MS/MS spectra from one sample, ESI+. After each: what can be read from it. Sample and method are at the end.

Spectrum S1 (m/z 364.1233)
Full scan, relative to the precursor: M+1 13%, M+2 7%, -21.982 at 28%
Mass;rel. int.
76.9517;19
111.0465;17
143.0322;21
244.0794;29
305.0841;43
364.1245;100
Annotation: The ion is C12H23NNaO10+. A better scan would help confirm this. Retention 119 s. Energy setting: 25.

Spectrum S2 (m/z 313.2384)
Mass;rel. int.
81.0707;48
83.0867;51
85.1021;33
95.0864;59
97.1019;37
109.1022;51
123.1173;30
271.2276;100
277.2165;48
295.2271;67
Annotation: Assigned ions: 109.1022 C8H13+, 97.1019 C7H13+, 95.0864 C7H11+, 85.1021 C6H13+, 83.0867 C6H11+, 81.0707 C6H9+. The ion is C18H33O4+. The spectrum may be mixed. Retention 121 s. Energy setting: 25.

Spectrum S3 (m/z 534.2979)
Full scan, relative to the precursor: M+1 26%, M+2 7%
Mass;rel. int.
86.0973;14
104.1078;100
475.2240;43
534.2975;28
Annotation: Fragments: 104.1078 C5H14NO+, 86.0973 C5H12N+. Likely the lipid LPC 16:0 (C24H50NO7P, [M+K]+). Retention 122 s. Energy setting: 25.

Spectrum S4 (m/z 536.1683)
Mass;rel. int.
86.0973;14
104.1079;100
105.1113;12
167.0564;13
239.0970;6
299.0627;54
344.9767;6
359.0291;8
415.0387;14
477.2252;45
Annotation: Likely siloxane background ion. A better scan would help confirm this. The spectrum may be mixed. Retention 122 s. Energy setting: 25.

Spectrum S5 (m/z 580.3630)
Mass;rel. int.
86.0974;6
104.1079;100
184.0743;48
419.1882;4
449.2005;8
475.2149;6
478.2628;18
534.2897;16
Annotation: Ion C28H55NO9P+, likely [M+H]+ of C28H54NO9P; structure open. A better scan would help confirm this. The spectrum may be mixed. Retention 123 s. Energy setting: 25.

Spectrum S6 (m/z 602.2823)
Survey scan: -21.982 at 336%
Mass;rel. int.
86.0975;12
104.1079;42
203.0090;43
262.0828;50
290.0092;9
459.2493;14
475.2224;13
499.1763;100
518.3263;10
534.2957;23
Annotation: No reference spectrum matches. No formula scored well. Low-mass fragments fit 104.1079 C5H14NO+, 86.0975 C5H12N+. Retention 123 s. Energy setting: 25.

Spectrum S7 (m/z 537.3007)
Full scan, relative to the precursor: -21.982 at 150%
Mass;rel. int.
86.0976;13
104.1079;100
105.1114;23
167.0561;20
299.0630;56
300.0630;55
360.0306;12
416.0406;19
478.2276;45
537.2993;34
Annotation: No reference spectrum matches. No formula scored well. Losses from the precursor: C3H9N to 478.2276. Low-mass fragments fit 104.1079 C5H14NO+, 86.0976 C5H12N+. Retention 123 s. Energy setting: 25.

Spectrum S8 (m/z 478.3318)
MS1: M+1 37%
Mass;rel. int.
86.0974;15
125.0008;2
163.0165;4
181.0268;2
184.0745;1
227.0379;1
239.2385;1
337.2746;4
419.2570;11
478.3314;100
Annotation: Peaks explained: 163.0165 C5H8O4P+, 86.0974 C5H12N+. The ion is C24H49NO6P+. Retention 125 s. Energy setting: 25.

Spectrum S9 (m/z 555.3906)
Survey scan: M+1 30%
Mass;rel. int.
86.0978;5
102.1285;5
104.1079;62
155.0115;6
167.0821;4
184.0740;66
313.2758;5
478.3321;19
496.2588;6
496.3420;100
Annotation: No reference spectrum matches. Tentative formulas, best first: C25H56N4O7P+ (87% of fragment height). Low-mass fragments fit 104.1079 C5H14NO+. Retention 125 s. Energy setting: 25.

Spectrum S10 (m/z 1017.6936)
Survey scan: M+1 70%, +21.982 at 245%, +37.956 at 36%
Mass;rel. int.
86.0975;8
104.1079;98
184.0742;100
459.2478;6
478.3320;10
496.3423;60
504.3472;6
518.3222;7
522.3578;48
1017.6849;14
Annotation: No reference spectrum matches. No formula scored well. Low-mass fragments fit 104.1079 C5H14NO+, 86.0975 C5H12N+. Retention 126 s. Energy setting: 25.

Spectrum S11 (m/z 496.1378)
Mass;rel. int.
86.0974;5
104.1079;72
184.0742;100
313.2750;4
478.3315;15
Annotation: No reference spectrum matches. Tentative formulas, best first: C22H27NO10P+ (77% of fragment height); C27H23NNaO7+ (77% of fragment height). Low-mass fragments fit 104.1079 C5H14NO+, 86.0974 C5H12N+. The spectrum may be mixed. Retention 127 s. Energy setting: 25.

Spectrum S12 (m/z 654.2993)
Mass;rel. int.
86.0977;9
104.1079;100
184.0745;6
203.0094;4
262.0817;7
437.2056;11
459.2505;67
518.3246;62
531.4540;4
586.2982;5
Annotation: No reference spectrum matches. No formula scored well. Low-mass fragments fit 104.1079 C5H14NO+, 86.0977 C5H12N+. Retention 127 s. Energy setting: 25.

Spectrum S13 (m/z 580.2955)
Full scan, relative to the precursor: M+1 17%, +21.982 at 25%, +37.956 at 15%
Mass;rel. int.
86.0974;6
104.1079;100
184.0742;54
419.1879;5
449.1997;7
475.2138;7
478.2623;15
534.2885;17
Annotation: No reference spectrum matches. No formula scored well. Low-mass fragments fit 104.1079 C5H14NO+, 86.0974 C5H12N+. Retention 128 s. Energy setting: 25.

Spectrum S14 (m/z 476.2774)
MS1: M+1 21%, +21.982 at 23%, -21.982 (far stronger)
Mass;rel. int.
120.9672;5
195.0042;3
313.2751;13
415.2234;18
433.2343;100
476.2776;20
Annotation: A weak lead: LPE 16:0, C21H44NO7P, [M+Na]+. Retention 128 s. Energy setting: 25.

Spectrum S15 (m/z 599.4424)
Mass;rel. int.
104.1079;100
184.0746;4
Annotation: Assigned ions: 184.0746 C5H15NO4P+, 104.1079 C5H14NO+. Best ion formula, uncertain: C29H64N2O8P+. Retention 128 s. Energy setting: 25.
Possible structures for C29H60NO8P [M+NH4]+ (probability): CCCCCCCCCCCCCCCCOCC(COP(=O)([O-])OCC[N+](C)(C)C)OCCCCC(=O)O (17%); CCCCCCCCCCCCCCCCC(O)C(COP(=O)([O-])OCC[N+](C)(C)C)OCCCCC(=O)O (7%); CCCCCCCCCCCCCCCCCCCCC(=O)OCC(COP(=O)([O-])OCC[N+](C)(C)C)OO (in silico) (3%); other (73%)

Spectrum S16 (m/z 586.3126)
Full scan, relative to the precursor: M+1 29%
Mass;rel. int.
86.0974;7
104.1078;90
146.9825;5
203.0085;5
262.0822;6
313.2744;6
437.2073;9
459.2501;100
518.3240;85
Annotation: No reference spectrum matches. No formula scored well. Low-mass fragments fit 104.1078 C5H14NO+, 86.0974 C5H12N+. Retention 129 s. Energy setting: 25.

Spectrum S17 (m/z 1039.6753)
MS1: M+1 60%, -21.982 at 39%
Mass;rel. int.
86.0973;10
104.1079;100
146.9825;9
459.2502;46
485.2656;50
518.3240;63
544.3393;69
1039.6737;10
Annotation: Likely the lipid LPC 18:2 (C26H50NO7P, [2M+H]+). Another ion of the same compound would help confirm this. Retention 129 s. Energy setting: 25.

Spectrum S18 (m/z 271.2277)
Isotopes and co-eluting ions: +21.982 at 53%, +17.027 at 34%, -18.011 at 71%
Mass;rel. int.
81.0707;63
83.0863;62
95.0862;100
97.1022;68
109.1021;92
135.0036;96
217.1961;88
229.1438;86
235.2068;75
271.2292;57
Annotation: Fragments: 109.1021 C8H13+, 95.0862 C7H11+. Ion C16H31O3+, likely [M+H]+ of C16H30O3; structure open. Retention 130 s. Energy setting: 25.

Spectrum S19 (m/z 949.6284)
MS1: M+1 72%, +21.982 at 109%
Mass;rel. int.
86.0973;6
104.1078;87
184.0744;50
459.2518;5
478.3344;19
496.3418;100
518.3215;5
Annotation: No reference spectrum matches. No formula scored well. Low-mass fragments fit 104.1078 C5H14NO+, 86.0973 C5H12N+. Retention 130 s. Energy setting: 25.

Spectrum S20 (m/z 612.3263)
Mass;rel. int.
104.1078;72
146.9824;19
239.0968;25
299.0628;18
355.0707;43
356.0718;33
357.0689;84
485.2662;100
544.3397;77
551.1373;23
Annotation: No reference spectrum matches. No formula scored well. Low-mass fragments fit 104.1078 C5H14NO+. The spectrum may be mixed. Retention 131 s. Energy setting: 25.

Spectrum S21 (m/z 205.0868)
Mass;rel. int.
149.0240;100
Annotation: [M+H-H2O]+ of C12H14O4; probably Monobutyl phthalate, CCCCOC(=O)c1ccccc1C(=O)O or a near isomer. Retention 131 s. Energy setting: 25.
Possible structures for C12H14O4 [M+H-H2O]+ (probability): Monobutyl phthalate, CCCCOC(=O)c1ccccc1C(=O)O (40%); other (60%)

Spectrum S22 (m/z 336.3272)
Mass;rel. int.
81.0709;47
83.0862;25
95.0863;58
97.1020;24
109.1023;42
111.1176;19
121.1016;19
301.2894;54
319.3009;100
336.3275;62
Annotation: Main product ions: 111.1176 C8H15+, 109.1023 C8H13+, 97.1020 C7H13+, 95.0863 C7H11+, 83.0862 C6H11+, 81.0709 C6H9+. The ion is C22H42NO+. Retention 131 s. Energy setting: 25.

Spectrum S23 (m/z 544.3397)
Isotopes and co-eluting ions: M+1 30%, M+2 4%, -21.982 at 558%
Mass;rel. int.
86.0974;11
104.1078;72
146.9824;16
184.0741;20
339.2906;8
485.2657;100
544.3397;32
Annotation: The ion is C26H52NNaO7P+. Retention 131 s. Energy setting: 25.

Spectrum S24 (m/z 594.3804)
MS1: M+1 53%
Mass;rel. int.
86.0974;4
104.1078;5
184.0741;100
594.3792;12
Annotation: Assigned ions: 184.0741 C5H15NO4P+, 104.1078 C5H14NO+, 86.0974 C5H12N+. A weak lead: PC 21:1;O, C29H56NO9P, [M+H]+. Retention 132 s. Energy setting: 25.

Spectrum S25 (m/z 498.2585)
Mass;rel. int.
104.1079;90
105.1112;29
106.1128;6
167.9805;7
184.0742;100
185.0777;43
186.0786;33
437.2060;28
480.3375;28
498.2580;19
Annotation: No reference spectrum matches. No formula scored well. Low-mass fragments fit 104.1079 C5H14NO+. The spectrum may be mixed. Retention 132 s. Energy setting: 25.

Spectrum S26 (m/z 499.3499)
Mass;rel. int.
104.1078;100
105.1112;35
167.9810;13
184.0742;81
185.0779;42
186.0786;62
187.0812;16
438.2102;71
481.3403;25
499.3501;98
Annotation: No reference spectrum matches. No formula scored well. Losses from the precursor: H2O to 481.3403. Low-mass fragments fit 104.1078 C5H14NO+. Retention 133 s. Energy setting: 25.

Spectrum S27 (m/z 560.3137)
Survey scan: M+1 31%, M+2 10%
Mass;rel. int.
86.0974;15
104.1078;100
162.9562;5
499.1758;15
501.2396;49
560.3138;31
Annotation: Main product ions: 162.9562 C2H5KO4P+, 104.1078 C5H14NO+, 86.0974 C5H12N+. Likely the lipid LPC 18:1 (C26H52NO7P, [M+K]+). Retention 134 s. Energy setting: 25.

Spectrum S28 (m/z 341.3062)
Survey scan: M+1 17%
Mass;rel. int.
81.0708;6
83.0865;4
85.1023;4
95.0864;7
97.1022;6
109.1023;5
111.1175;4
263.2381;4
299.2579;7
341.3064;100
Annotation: Fragment formulas: 109.1023 C8H13+, 97.1022 C7H13+, 95.0864 C7H11+, 85.1023 C6H13+, 83.0865 C6H11+, 81.0708 C6H9+. The ion is C21H41O3+. Retention 136 s. Energy setting: 25.

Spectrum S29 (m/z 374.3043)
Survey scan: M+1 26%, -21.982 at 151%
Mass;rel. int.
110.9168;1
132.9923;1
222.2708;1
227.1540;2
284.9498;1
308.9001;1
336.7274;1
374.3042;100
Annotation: The ion is C22H41NNaO2+. Another ion of the same compound would help confirm this. Retention 136 s. Energy setting: 25.

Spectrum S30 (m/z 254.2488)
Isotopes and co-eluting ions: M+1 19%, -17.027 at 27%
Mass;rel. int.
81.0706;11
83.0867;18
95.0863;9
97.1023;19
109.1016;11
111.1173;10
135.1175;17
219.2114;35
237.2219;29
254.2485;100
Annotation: Assigned ions: 135.1175 C10H15+, 111.1173 C8H15+, 109.1016 C8H13+, 97.1023 C7H13+, 83.0867 C6H11+, 81.0706 C6H9+. The ion is C16H32NO+. Retention 136 s. Energy setting: 25.

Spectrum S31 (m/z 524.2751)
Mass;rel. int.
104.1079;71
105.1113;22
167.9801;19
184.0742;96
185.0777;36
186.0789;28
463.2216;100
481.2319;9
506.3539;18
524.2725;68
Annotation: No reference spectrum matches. No formula scored well. Low-mass fragments fit 104.1079 C5H14NO+. The spectrum may be mixed. Retention 137 s. Energy setting: 25.

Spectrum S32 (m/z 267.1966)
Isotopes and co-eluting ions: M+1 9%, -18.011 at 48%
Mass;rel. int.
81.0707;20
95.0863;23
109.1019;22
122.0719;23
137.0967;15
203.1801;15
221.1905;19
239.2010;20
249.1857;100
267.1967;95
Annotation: Assigned ions: 203.1801 C15H23+, 109.1019 C8H13+, 95.0863 C7H11+, 81.0707 C6H9+. The ion is C16H27O3+. Retention 138 s. Energy setting: 25.

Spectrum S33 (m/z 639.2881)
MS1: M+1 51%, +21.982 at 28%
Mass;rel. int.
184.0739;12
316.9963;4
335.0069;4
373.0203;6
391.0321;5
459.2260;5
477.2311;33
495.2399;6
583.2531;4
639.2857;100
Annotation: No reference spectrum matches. No formula scored well. Losses from the precursor: C6H12O6 to 459.2260. Retention 138 s. Energy setting: 25.

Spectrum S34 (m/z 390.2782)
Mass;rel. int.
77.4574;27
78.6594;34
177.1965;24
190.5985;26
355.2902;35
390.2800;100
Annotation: The ion is C22H41KNO2+. Another ion of the same compound would help confirm this. Much of the strong signal is not assigned to this ion. Retention 138 s. Energy setting: 25.

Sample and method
Organism or sample type: Mus musculus
Instrument: Thermo Q Exactive Plus Orbitrap
This injection: method: positive mode, reversed phase C18; genotype: wild type; time: 16 weeks; treatment: high-fat diet; material: liver; chromatography: Reversed phase; ACQUITY UPLC CSH C18 (100 x 2.1mm,1.7um)
Project: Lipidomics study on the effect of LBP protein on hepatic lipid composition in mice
